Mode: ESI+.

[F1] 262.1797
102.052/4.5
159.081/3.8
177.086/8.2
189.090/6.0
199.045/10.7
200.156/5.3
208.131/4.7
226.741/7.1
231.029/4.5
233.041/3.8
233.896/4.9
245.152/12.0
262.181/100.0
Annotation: Best ion formula, uncertain: C16H24NO2+. RT 794 s.

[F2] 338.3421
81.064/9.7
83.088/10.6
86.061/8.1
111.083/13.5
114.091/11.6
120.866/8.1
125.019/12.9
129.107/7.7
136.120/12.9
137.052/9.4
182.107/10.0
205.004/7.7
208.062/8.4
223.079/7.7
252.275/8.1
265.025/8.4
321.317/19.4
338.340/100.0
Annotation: Best ion formula, uncertain: C22H44NO+. RT 797 s.

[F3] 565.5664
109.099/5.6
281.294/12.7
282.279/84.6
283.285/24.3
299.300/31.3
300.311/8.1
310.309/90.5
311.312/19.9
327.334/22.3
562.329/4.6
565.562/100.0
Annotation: Tentatively N-[2-(hexadecanoylamino)ethyl]octadecanamide, CCCCCCCCCCCCCCCCCC(=O)NCCNC(=O)CCCCCCCCCCCCCCC or a related isomer (C36H72N2O2, [M+H]+). RT 799 s.
Peak assignments: 565.562 = precursor; 327.334 = C20H43N2O+; 310.309 = C20H40NO+; 282.279 = C18H36NO+; 281.294 = C18H37N2+
Chance of each structure for C36H72N2O2 [M+H]+: 0.54 N-[2-(hexadecanoylamino)ethyl]octadecanamide, CCCCCCCCCCCCCCCCCC(=O)NCCNC(=O)CCCCCCCCCCCCCCC; 0.46 none of these

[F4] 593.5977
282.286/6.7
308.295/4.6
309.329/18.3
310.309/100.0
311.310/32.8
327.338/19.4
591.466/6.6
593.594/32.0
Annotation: Best ion formula, uncertain: C38H77N2O2+. This spectrum alone may not be enough to confirm it. RT 801 s.
Peak assignments: 593.594 = precursor; 327.338 = C20H43N2O+; 310.309 = C20H40NO+; 308.295 = C20H38NO+
Chance of each structure for C38H76N2O2 [M+H]+: 0.39 CCCCCCCCCCCCCCCCCC(=O)NCCNC(=O)CCCCCCCCCCCCCCCCC; 0.61 none of these

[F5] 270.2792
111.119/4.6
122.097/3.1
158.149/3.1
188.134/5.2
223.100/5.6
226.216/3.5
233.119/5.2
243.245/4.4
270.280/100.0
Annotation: Best ion formula, uncertain: C17H36NO+. This scan alone may not settle the call. RT 811 s.

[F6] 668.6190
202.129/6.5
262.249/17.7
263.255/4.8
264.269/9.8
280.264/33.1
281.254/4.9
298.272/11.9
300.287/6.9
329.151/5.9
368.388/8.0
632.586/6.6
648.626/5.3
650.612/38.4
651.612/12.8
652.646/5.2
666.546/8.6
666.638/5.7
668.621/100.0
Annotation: Composition C41H82NO5+; not identified further. RT 814 s.

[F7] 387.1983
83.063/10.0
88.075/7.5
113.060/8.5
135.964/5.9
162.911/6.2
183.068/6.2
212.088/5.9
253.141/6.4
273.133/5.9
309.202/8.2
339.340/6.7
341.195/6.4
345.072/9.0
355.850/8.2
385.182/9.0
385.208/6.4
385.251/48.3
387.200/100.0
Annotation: No confident match or formula. RT 815 s.

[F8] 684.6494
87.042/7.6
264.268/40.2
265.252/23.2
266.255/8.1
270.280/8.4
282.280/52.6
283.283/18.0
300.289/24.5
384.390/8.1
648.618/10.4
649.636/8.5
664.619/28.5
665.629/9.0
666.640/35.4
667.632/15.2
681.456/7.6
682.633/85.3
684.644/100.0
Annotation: Composition C42H86NO5+; not identified further. Class: Sphingolipids. RT 823 s.
Peak assignments: 684.644 = precursor; 666.640 = C42H84NO4+ loss of H2O; 300.289 = C18H38NO2+; 282.280 = C18H36NO+; 270.280 = C17H36NO+; 265.252 = C18H33O+; 264.268 = C18H34N+

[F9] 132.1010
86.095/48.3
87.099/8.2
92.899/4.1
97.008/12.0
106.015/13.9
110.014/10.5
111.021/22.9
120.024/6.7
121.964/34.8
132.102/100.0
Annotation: Composition C6H14NO2+; not identified further. This scan alone may not settle the call. RT 824 s.

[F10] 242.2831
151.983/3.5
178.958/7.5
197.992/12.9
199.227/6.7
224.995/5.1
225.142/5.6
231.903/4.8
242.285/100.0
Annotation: Best ion formula, uncertain: C16H36N+. RT 824 s.

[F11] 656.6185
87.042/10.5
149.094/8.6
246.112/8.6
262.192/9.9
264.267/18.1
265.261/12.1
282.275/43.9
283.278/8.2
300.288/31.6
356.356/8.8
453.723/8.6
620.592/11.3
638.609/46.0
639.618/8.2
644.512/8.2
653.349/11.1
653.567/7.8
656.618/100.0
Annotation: C40H82NO5+; most likely C40H81NO5 as [M+H]+. No structure assigned. RT 824 s.

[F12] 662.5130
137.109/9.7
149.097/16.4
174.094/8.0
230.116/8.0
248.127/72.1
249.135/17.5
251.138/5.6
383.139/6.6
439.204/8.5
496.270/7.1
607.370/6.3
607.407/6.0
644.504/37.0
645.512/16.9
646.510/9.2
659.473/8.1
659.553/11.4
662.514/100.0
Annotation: Formula candidates: C36H73NO7P+, score 0.85. Top candidate: [M+H]+ of C36H72NO7P. Under C36H73NO7P+: fragment formulas: 644.504 C36H71NO6P+, 248.127 C14H18NO3+. Losses from the precursor: H2O to 644.504. RT 825 s.

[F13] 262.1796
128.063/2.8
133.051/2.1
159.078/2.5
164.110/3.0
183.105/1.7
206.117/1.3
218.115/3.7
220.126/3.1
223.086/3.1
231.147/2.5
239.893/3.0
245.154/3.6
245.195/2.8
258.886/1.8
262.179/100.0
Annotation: Best ion formula, uncertain: C16H24NO2+. This scan alone may not settle the call. RT 826 s.

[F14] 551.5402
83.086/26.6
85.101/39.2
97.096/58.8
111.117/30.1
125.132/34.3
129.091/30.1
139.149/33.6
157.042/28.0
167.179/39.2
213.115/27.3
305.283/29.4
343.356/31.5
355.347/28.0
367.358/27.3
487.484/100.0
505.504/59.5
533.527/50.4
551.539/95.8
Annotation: Best ion formula, uncertain: C36H71O3+. RT 827 s.

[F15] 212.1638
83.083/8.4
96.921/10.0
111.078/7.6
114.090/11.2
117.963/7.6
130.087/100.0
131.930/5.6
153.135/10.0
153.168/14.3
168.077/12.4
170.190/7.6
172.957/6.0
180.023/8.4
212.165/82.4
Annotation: C12H22NO2+; most likely C12H21NO2 as [M+H]+. No structure assigned. This scan alone may not settle the call. RT 838 s.
Peak assignments: 212.165 = precursor; 130.087 = C6H12NO2+ loss of C6H10; 114.090 = C6H12NO+ loss of C6H10O
Chance of each structure for C12H21NO2 [M+H]+: 0.45 1-(cyclohexylamino)cyclopentane-1-carboxylic acid, O=C(O)C1(NC2CCCCC2)CCCC1; 0.04 cyclohexyl piperidine-2-carboxylate, O=C(OC1CCCCC1)C1CCCCN1; 0.51 none of these

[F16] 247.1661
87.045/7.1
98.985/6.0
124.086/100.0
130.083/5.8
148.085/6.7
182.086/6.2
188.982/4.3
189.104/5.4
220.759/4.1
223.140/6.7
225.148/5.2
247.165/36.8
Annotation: Best ion formula, uncertain: C12H19N6+. This scan alone may not settle the call. RT 839 s.
Peak assignments: 247.165 = precursor; 124.086 = C6H10N3+ loss of C6H9N3

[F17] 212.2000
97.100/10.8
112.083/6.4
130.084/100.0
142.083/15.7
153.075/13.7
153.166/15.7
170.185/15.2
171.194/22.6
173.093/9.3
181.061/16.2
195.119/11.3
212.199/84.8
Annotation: Best ion formula, uncertain: C13H26NO+. RT 839 s.

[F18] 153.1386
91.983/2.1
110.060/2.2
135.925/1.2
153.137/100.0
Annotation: Best ion formula, uncertain: C9H17N2+. This scan alone may not settle the call. RT 842 s.

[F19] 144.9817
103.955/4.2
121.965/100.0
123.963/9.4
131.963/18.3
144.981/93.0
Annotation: Likely inorganic or metal-containing ion. RT 843 s.

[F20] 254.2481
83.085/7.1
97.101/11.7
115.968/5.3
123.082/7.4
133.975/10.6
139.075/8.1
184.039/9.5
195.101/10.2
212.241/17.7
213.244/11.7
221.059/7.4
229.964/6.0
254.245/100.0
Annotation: Best ion formula, uncertain: C16H32NO+. This scan alone may not settle the call. RT 847 s.

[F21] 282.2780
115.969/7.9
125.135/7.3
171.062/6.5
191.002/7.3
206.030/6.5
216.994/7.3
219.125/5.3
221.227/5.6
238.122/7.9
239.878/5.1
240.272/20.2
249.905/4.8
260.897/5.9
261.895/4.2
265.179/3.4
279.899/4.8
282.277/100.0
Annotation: Best ion formula, uncertain: C18H36NO+. This scan alone may not settle the call. RT 850 s.

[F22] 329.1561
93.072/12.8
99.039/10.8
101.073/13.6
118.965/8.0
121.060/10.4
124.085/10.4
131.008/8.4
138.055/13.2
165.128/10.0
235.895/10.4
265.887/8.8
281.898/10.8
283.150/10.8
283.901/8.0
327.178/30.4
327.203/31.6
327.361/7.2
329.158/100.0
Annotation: Losses from the precursor: CH2O2 to 283.150. RT 851 s.

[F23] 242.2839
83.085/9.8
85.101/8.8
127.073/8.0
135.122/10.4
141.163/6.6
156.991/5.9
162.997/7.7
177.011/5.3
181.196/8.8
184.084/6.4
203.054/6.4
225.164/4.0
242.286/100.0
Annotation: Composition C16H36N+; not identified further. RT 857 s.

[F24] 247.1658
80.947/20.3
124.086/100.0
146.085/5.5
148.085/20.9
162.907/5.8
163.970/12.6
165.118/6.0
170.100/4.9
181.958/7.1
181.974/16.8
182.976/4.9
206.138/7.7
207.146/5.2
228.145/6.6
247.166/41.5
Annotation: Best ion formula, uncertain: C12H19N6+. This scan alone may not settle the call. RT 859 s.
Peak assignments: 247.166 = precursor; 124.086 = C6H10N3+ loss of C6H9N3

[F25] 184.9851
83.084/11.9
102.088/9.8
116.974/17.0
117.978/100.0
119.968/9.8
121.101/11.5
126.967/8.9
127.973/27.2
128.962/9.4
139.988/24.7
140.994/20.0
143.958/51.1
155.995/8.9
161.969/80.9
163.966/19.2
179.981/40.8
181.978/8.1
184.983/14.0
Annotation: Likely inorganic or metal-containing ion. RT 860 s.

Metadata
MS platform: maXis
Run type: blank
Title: CalTech murine model autism study
MassIVE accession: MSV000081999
